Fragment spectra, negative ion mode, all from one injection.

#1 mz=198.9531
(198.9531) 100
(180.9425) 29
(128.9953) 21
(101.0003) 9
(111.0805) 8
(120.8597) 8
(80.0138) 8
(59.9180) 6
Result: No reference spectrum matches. No confident formula. Losses from the precursor: H2O to 180.9425. Eluted at 0.4 min. CE 35.

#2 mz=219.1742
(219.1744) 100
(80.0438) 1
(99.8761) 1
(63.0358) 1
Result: Ion formula probably C15H23O-. Eluted at 1.5 min. CE 35.

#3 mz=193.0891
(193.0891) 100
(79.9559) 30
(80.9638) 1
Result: Ion formula probably C8H17O3S-. Eluted at 1.8 min. CE 35.

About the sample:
Sample origin: Mus musculus
MS platform: Thermo Q Exactive Orbitrap
Study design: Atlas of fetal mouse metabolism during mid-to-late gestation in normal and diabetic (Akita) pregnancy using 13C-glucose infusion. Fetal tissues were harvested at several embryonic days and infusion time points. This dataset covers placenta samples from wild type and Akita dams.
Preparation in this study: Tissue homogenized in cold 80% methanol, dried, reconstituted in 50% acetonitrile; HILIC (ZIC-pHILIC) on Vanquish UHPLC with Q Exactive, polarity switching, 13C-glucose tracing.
Material: placenta
Method: HILIC, polarity switching, 13C-glucose tracing
Genotype: wild type
Sample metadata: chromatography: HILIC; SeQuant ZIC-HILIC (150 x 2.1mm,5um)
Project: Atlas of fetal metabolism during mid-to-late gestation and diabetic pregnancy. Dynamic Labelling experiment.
